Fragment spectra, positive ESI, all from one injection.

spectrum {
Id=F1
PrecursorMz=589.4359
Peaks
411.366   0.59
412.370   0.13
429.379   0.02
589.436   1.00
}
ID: Best ion formula, uncertain: C30H62NaO9+. This ion alone may not settle the call. RT 484 s.
Annotated peaks: 429.379 C29H49O2+; 589.436 C30H62NaO9+ (precursor)

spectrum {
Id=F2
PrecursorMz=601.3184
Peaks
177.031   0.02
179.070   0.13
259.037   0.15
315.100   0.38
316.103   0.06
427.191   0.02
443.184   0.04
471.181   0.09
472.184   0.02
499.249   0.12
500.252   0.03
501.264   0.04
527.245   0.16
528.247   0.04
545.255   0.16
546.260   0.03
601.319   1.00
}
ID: C28H51NaO10P+; most likely C28H51O10P as [M+Na]+. No structure assigned. This scan alone may not settle the call. RT 494 s.
Annotated peaks: 443.184 C19H33NaO8P+; 471.181 C20H33NaO9P+; 527.245 C24H41NaO9P+ (C4H10O lost); 545.255 C24H43NaO10P+ (C4H8 lost); 601.319 C28H51NaO10P+ (precursor)

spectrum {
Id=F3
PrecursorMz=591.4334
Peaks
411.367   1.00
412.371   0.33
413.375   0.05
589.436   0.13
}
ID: Best ion formula, uncertain: C35H59O7+. This scan alone may not settle the call. RT 479 s.
Annotated peaks: 411.367 C29H47O+
Chance of each structure for C35H58O7 [M+H]+: 0.18 CCC(CCC(C)C1CCC2C3C(=O)C=C4CC(OC5OC(CO)C(O)C(O)C5O)CCC4(C)C3CCC12C)C(C)C; 0.82 not listed

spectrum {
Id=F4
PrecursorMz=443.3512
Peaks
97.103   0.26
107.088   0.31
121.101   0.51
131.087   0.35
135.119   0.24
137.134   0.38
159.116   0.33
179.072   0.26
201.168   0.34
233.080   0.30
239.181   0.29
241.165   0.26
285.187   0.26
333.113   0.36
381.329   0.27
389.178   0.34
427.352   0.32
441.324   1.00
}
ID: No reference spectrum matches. No confident formula. Small ions: 137.134 C10H17+, 135.119 C10H15+, 97.103 C7H13+. RT 483 s.

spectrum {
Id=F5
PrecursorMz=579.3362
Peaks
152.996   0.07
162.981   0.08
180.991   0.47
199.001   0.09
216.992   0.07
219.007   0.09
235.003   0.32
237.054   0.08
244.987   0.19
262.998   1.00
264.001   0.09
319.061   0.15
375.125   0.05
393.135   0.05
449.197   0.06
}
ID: Best ion formula, uncertain: C28H52O10P+. This scan alone may not settle the call. RT 496 s.

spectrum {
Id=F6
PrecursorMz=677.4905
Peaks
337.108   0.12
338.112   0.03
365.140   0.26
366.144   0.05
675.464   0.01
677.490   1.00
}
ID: Best ion formula, uncertain: C34H70NaO11+. This ion alone may not settle the call. RT 470 s.

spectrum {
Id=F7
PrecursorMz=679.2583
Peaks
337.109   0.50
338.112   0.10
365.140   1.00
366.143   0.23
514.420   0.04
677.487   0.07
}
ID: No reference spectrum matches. Candidate ion formulas, none certain: C40H39O10+, score 0.24. RT 490 s.

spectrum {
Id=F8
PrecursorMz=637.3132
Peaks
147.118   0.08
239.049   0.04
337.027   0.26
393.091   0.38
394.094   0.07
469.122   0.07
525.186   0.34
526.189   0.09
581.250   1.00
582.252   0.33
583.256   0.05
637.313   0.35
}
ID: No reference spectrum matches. Candidate ion formulas, none certain: C29H49O15+, score 0.17. Mass differences fit C4H8 to 581.250. RT 499 s.

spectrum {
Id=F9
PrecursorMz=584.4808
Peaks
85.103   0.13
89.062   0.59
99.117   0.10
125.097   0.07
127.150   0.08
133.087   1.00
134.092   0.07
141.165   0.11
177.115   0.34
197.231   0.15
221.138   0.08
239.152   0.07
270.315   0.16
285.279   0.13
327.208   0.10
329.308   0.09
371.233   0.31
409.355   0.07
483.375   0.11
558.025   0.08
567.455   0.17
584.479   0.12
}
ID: Best ion formula, uncertain: C30H66NO9+. This scan alone may not settle the call. RT 472 s.
Annotated peaks: 85.103 C6H13+; 89.062 C4H9O2+; 99.117 C7H15+; 125.097 C8H13O+; 127.150 C9H19+; 133.087 C6H13O3+; 141.165 C10H21+; 221.138 C10H21O5+; 270.315 C18H40N+; 285.279 C18H37O2+; 371.233 C16H35O9+; 567.455 C30H63O9+ (NH3 lost); 584.479 C30H66NO9+ (precursor)

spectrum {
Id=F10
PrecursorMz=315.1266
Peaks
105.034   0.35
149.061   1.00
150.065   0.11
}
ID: [M+H]+ of C18H18O5; probably Diethylene glycol dibenzoate, O=C(OCCOCCOC(=O)c1ccccc1)c1ccccc1 or a near isomer. RT 493 s.
Annotated peaks: 105.034 C7H5O+; 149.061 C9H9O2+
Chance of each structure for C18H18O5 [M+H]+: 0.45 Diethylene glycol dibenzoate, O=C(OCCOCCOC(=O)c1ccccc1)c1ccccc1; 0.55 not listed

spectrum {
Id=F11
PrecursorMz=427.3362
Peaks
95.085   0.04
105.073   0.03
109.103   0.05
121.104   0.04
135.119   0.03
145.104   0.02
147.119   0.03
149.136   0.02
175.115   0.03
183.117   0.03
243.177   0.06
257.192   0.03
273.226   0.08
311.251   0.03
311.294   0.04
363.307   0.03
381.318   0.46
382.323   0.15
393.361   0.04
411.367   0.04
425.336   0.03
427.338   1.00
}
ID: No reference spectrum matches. No confident formula. Small ions: 135.119 C10H15+, 109.103 C8H13+. RT 480 s.

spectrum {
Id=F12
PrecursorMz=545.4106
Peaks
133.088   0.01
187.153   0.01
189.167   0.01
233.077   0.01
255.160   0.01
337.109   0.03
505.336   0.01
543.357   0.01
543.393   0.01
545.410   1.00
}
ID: Best ion formula, uncertain: C28H58NaO8+. This ion alone may not settle the call. RT 478 s.

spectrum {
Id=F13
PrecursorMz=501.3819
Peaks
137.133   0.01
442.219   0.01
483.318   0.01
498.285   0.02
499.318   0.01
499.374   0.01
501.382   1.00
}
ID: Best ion formula, uncertain: C26H54NaO7+. This ion alone may not settle the call. RT 489 s.

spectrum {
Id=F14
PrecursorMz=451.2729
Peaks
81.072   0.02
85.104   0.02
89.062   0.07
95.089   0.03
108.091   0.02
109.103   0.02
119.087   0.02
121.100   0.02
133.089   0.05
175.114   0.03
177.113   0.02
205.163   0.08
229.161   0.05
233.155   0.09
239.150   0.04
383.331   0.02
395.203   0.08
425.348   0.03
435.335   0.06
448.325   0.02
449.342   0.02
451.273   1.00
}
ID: C23H40NaO7+; most likely C23H40O7 as [M+Na]+. No structure assigned. This ion alone may not settle the call. RT 473 s.
Annotated peaks: 81.072 C6H9+; 89.062 C4H9O2+; 109.103 C8H13+; 119.087 C9H11+; 175.114 C12H15O+; 177.113 C8H17O4+; 229.161 C16H21O+; 233.155 C15H21O2+; 239.150 C10H23O6+; 395.203 C19H32NaO7+ (C4H8 lost); 451.273 C23H40NaO7+ (precursor)

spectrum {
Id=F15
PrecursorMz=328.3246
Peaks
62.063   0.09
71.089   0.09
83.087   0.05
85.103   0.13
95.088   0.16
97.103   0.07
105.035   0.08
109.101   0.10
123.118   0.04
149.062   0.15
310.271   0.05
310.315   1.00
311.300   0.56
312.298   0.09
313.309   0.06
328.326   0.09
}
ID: [M+H]+ of C20H41NO2; a weak lead is NAE 18:0, CCCCCCCCCCCCCCCCCC(=O)NCCO or something close to it. RT 492 s.
Annotated peaks: 83.087 C6H11+; 85.103 C6H13+; 97.103 C7H13+; 109.101 C8H13+; 123.118 C9H15+; 310.315 C20H40NO+ (H2O lost); 328.326 C20H42NO2+ (precursor)
Chance of each structure for C20H41NO2 [M+H]+: 0.37 NAE 18:0, CCCCCCCCCCCCCCCCCC(=O)NCCO; 0.63 not listed

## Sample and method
Sample origin: Homo sapiens
Instrument: maXis
Preparation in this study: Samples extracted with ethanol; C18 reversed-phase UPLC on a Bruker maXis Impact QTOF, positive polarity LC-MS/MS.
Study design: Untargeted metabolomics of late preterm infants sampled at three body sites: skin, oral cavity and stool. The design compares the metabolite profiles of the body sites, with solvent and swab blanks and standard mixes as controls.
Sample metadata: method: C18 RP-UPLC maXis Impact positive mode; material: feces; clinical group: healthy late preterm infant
